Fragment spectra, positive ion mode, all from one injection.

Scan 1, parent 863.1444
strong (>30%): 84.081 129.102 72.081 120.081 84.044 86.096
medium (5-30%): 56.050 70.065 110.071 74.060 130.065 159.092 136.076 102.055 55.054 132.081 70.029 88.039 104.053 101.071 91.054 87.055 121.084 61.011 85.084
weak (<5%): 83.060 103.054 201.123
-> Small ions: 159.092 C10H11N2+, 136.076 C8H10NO+, 132.081 C9H10N+, 130.065 C9H8N+, 129.102 C6H13N2O+, 120.081 C8H10N+, 110.071 C5H8N3+, 102.055 C4H8NO2+, 101.071 C4H9N2O+, 91.054 C7H7+, 88.039 C3H6NO2+, 87.055 C3H7N2O+, 86.096 C5H12N+, 84.081 C5H10N+, 84.044 C4H6NO+, 74.060 C3H8NO+, 72.081 C4H10N+, 70.065 C4H8N+, 70.029 C3H4NO+, 56.050 C3H6N+, 55.054 C4H7+. Often a marker: 159.092 (tryptophan immonium), 136.076 (tyrosine immonium), 130.065 (indole methylene); isomers are possible. No confident formula. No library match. tR 4.5 min.

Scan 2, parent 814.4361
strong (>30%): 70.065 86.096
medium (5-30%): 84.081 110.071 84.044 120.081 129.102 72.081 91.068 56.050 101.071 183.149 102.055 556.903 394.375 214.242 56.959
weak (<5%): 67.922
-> Small ions: 129.102 C6H13N2O+, 120.081 C8H10N+, 110.071 C5H8N3+, 102.055 C4H8NO2+, 101.071 C4H9N2O+, 86.096 C5H12N+, 84.081 C5H10N+, 84.044 C4H6NO+, 72.081 C4H10N+, 70.065 C4H8N+, 56.050 C3H6N+. Often a marker: 110.071 (histidine immonium), 86.096 (leucine or isoleucine immonium), 84.081 (lysine or pipecolate immonium); isomers are possible. No confident formula. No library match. tR 4.5 min.

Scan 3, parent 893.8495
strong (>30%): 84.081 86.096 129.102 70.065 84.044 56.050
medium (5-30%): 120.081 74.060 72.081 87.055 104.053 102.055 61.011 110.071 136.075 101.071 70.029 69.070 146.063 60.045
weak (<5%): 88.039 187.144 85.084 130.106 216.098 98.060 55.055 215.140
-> Small ions: 136.075 C8H10NO+, 129.102 C6H13N2O+, 120.081 C8H10N+, 110.071 C5H8N3+, 102.055 C4H8NO2+, 101.071 C4H9N2O+, 87.055 C3H7N2O+, 86.096 C5H12N+, 84.081 C5H10N+, 84.044 C4H6NO+, 74.060 C3H8NO+, 72.081 C4H10N+, 70.065 C4H8N+, 70.029 C3H4NO+, 69.070 C5H9+, 60.045 C2H6NO+, 56.050 C3H6N+. Often a marker: 120.081 (phenylalanine immonium), 86.096 (leucine or isoleucine immonium), 84.081 (lysine or pipecolate immonium); isomers are possible. No confident formula. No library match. tR 4.6 min.

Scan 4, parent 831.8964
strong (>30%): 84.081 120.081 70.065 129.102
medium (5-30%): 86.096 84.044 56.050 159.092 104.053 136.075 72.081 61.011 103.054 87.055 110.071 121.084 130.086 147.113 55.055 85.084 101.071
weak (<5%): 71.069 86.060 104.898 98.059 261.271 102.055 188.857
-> Small ions: 159.092 C10H11N2+, 147.113 C6H15N2O2+, 136.075 C8H10NO+, 130.086 C6H12NO2+, 129.102 C6H13N2O+, 120.081 C8H10N+, 110.071 C5H8N3+, 103.054 C8H7+, 101.071 C4H9N2O+, 87.055 C3H7N2O+, 86.096 C5H12N+, 84.081 C5H10N+, 84.044 C4H6NO+, 72.081 C4H10N+, 70.065 C4H8N+, 56.050 C3H6N+, 55.055 C4H7+. Often a marker: 120.081 (phenylalanine immonium), 86.096 (leucine or isoleucine immonium), 84.081 (lysine or pipecolate immonium); isomers are possible. No confident formula. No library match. tR 4.5 min.

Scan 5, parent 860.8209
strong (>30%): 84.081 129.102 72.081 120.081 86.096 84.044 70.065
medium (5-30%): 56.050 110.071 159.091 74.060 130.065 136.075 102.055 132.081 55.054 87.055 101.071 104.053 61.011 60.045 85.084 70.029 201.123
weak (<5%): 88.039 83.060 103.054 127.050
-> Small ions: 159.091 C10H11N2+, 132.081 C9H10N+, 130.065 C9H8N+, 129.102 C6H13N2O+, 120.081 C8H10N+, 110.071 C5H8N3+, 102.055 C4H8NO2+, 101.071 C4H9N2O+, 87.055 C3H7N2O+, 86.096 C5H12N+, 84.081 C5H10N+, 84.044 C4H6NO+, 74.060 C3H8NO+, 72.081 C4H10N+, 70.065 C4H8N+, 70.029 C3H4NO+, 60.045 C2H6NO+, 56.050 C3H6N+, 55.054 C4H7+. Often a marker: 159.091 (tryptophan immonium), 130.065 (indole methylene), 120.081 (phenylalanine immonium); isomers are possible. No confident formula. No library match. tR 4.5 min.

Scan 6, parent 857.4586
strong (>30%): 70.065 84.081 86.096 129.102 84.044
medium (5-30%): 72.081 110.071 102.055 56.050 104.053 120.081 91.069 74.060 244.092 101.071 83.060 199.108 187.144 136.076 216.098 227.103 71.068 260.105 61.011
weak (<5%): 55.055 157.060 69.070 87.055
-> Small ions: 136.076 C8H10NO+, 129.102 C6H13N2O+, 120.081 C8H10N+, 110.071 C5H8N3+, 102.055 C4H8NO2+, 101.071 C4H9N2O+, 86.096 C5H12N+, 84.081 C5H10N+, 84.044 C4H6NO+, 83.060 C4H7N2+, 74.060 C3H8NO+, 72.081 C4H10N+, 70.065 C4H8N+, 56.050 C3H6N+. Often a marker: 110.071 (histidine immonium), 86.096 (leucine or isoleucine immonium), 84.081 (lysine or pipecolate immonium); isomers are possible. No confident formula. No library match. tR 4.4 min.

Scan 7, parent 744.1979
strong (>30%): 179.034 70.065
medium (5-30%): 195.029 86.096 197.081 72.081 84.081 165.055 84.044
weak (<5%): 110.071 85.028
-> Small ions: 86.096 C5H12N+, 84.081 C5H10N+, 84.044 C4H6NO+, 72.081 C4H10N+, 70.065 C4H8N+. Often a marker: 70.065 (proline immonium); isomers are possible. No confident formula. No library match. tR 4.4 min.

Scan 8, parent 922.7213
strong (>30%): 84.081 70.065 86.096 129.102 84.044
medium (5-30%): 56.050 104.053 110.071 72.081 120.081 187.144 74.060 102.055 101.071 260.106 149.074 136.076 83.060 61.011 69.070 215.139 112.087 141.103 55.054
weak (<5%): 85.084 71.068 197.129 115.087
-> Small ions: 141.103 C7H13N2O+, 136.076 C8H10NO+, 129.102 C6H13N2O+, 120.081 C8H10N+, 112.087 C5H10N3+, 110.071 C5H8N3+, 102.055 C4H8NO2+, 101.071 C4H9N2O+, 86.096 C5H12N+, 84.081 C5H10N+, 84.044 C4H6NO+, 83.060 C4H7N2+, 74.060 C3H8NO+, 72.081 C4H10N+, 70.065 C4H8N+, 69.070 C5H9+, 56.050 C3H6N+, 55.054 C4H7+. Often a marker: 120.081 (phenylalanine immonium), 110.071 (histidine immonium), 86.096 (leucine or isoleucine immonium); isomers are possible. No confident formula. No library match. tR 4.5 min.

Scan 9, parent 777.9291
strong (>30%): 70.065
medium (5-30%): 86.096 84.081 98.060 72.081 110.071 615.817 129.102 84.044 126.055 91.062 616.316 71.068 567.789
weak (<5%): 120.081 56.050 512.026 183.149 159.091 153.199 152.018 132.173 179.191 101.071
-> Small ions: 129.102 C6H13N2O+, 126.055 C6H8NO2+, 110.071 C5H8N3+, 98.060 C5H8NO+, 86.096 C5H12N+, 84.081 C5H10N+, 84.044 C4H6NO+, 72.081 C4H10N+, 70.065 C4H8N+. Often a marker: 86.096 (leucine or isoleucine immonium), 84.081 (lysine or pipecolate immonium), 70.065 (proline immonium); isomers are possible. No confident formula. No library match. tR 4.4 min.

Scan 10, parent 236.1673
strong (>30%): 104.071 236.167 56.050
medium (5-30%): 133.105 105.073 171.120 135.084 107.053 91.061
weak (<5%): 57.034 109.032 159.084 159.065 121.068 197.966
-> Candidate ion formulas, none certain: C11H26NO2S+ (score 0.80, explains 85%). The first would be C11H25NO2S as [M+H]+. Under C11H26NO2S+: main product ions: 171.120 C10H19S+, 159.084 C8H15OS+, 135.084 C6H15OS+, 133.105 C7H17S+, 109.032 C3H9O2S+, 107.053 C4H11OS+, 104.071 C4H10NO2+, 57.034 C3H5O+, 56.050 C3H6N+. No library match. tR 4.6 min.

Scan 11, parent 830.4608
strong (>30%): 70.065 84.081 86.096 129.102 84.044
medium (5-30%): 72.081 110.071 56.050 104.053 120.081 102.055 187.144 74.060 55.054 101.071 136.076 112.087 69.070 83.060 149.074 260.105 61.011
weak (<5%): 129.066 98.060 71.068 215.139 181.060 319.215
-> Ion C36H64N9O13+, likely [M+H]+ of C36H63N9O13; structure open. A better scan would help confirm this. tR 4.5 min.
Peaks: 55.054 = C4H7+; 56.050 = C3H6N+; 69.070 = C5H9+; 70.065 = C4H8N+; 72.081 = C4H10N+; 74.060 = C3H8NO+; 83.060 = C4H7N2+; 84.044 = C4H6NO+; 84.081 = C5H10N+; 86.096 = C5H12N+; 98.060 = C5H8NO+; 101.071 = C4H9N2O+; 102.055 = C4H8NO2+; 110.071 = C5H8N3+; 112.087 = C5H10N3+; 120.081 = C8H10N+; 129.066 = C5H9N2O2+; 129.102 = C6H13N2O+; 136.076 = C8H10NO+; 187.144 = C9H19N2O2+; 215.139 = C10H19N2O3+

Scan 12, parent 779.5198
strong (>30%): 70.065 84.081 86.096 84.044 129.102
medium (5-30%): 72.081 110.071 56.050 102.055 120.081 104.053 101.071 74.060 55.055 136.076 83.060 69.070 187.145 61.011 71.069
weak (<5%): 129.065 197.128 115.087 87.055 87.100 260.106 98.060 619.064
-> Small ions: 136.076 C8H10NO+, 129.102 C6H13N2O+, 120.081 C8H10N+, 110.071 C5H8N3+, 102.055 C4H8NO2+, 101.071 C4H9N2O+, 86.096 C5H12N+, 84.081 C5H10N+, 84.044 C4H6NO+, 83.060 C4H7N2+, 74.060 C3H8NO+, 72.081 C4H10N+, 70.065 C4H8N+, 69.070 C5H9+, 56.050 C3H6N+, 55.055 C4H7+. Often a marker: 120.081 (phenylalanine immonium), 110.071 (histidine immonium), 86.096 (leucine or isoleucine immonium); isomers are possible. No confident formula. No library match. tR 4.4 min.

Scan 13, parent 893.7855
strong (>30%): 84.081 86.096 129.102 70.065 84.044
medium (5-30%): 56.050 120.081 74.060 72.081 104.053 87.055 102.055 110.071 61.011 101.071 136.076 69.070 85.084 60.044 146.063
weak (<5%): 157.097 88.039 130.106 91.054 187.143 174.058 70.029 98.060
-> Small ions: 136.076 C8H10NO+, 129.102 C6H13N2O+, 120.081 C8H10N+, 110.071 C5H8N3+, 102.055 C4H8NO2+, 101.071 C4H9N2O+, 87.055 C3H7N2O+, 86.096 C5H12N+, 84.081 C5H10N+, 84.044 C4H6NO+, 74.060 C3H8NO+, 72.081 C4H10N+, 70.065 C4H8N+, 69.070 C5H9+, 60.044 C2H6NO+, 56.050 C3H6N+. Often a marker: 120.081 (phenylalanine immonium), 86.096 (leucine or isoleucine immonium), 84.081 (lysine or pipecolate immonium); isomers are possible. No confident formula. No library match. tR 4.6 min.

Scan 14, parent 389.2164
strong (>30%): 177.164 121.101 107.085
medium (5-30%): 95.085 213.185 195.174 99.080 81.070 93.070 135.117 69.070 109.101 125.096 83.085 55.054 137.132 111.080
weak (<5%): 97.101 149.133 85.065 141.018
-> Ion C19H33O8+, likely [M+H]+ of C19H32O8; structure open. tR 4.5 min.
Peaks: 55.054 = C4H7+; 69.070 = C5H9+; 81.070 = C6H9+; 83.085 = C6H11+; 93.070 = C7H9+; 95.085 = C7H11+; 97.101 = C7H13+; 99.080 = C6H11O+; 107.085 = C8H11+; 109.101 = C8H13+; 111.080 = C7H11O+; 121.101 = C9H13+; 125.096 = C8H13O+; 135.117 = C10H15+; 137.132 = C10H17+; 149.133 = C11H17+; 177.164 = C13H21+; 195.174 = C13H23O+; 213.185 = C13H25O2+

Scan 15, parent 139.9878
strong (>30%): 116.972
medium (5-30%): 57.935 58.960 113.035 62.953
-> Likely inorganic or metal-containing ion. tR 4.5 min.

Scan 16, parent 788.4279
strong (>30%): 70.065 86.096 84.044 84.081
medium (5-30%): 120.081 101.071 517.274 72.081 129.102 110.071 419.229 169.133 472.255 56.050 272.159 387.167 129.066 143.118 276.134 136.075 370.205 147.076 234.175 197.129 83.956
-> Ion C37H58N9O10+, likely [M+H]+ of C37H57N9O10; structure open. tR 4.5 min.
Peaks: 56.050 = C3H6N+; 70.065 = C4H8N+; 72.081 = C4H10N+; 84.044 = C4H6NO+; 84.081 = C5H10N+; 86.096 = C5H12N+; 101.071 = C4H9N2O+; 110.071 = C5H8N3+; 120.081 = C8H10N+; 129.066 = C5H9N2O2+; 129.102 = C6H13N2O+; 136.075 = C8H10NO+; 143.118 = C7H15N2O+; 147.076 = C5H11N2O3+; 169.133 = C9H17N2O+; 197.129 = C10H17N2O2+; 272.159 = C12H22N3O4+; 276.134 = C14H18N3O3+; 370.205 = C11H28N7O7+

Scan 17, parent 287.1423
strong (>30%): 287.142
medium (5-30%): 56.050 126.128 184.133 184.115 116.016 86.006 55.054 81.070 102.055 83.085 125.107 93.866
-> Tentative composition C13H23N2O3S+. Another ion of the same compound would help confirm this. tR 4.4 min.
Peaks: 55.054 = C4H7+; 56.050 = C3H6N+; 81.070 = C6H9+; 83.085 = C6H11+; 86.006 = C3H4NS+; 102.055 = C4H8NO2+; 116.016 = C4H6NOS+; 125.107 = C7H13N2+; 126.128 = C8H16N+; 184.115 = C10H18NS+; 184.133 = C10H18NO2+; 287.142 = C13H23N2O3S+ (precursor)

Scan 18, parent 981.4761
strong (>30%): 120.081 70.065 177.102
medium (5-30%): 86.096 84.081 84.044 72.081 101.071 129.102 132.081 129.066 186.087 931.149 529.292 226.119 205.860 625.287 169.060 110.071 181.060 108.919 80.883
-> Small ions: 169.060 C7H9N2O3+, 132.081 C9H10N+, 129.102 C6H13N2O+, 129.066 C5H9N2O2+, 120.081 C8H10N+, 110.071 C5H8N3+, 101.071 C4H9N2O+, 86.096 C5H12N+, 84.081 C5H10N+, 84.044 C4H6NO+, 72.081 C4H10N+, 70.065 C4H8N+. Often a marker: 120.081 (phenylalanine immonium), 86.096 (leucine or isoleucine immonium), 84.081 (lysine or pipecolate immonium); isomers are possible. No confident formula. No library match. tR 4.5 min.

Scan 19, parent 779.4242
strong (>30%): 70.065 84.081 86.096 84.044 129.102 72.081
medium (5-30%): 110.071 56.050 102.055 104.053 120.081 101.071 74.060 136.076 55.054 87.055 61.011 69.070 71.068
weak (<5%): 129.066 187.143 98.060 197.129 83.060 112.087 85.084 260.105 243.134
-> Small ions: 136.076 C8H10NO+, 129.102 C6H13N2O+, 120.081 C8H10N+, 110.071 C5H8N3+, 102.055 C4H8NO2+, 101.071 C4H9N2O+, 87.055 C3H7N2O+, 86.096 C5H12N+, 84.081 C5H10N+, 84.044 C4H6NO+, 74.060 C3H8NO+, 72.081 C4H10N+, 70.065 C4H8N+, 69.070 C5H9+, 56.050 C3H6N+, 55.054 C4H7+. Often a marker: 110.071 (histidine immonium), 86.096 (leucine or isoleucine immonium), 84.081 (lysine or pipecolate immonium); isomers are possible. No confident formula. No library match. tR 4.4 min.

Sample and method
Organism: Mus musculus
Instrument: Q Exactive
Sample metadata: material: jejunum; extract: 70% methanol; genotype: Baat knockout
Project: BAAT knockout mouse metabolome
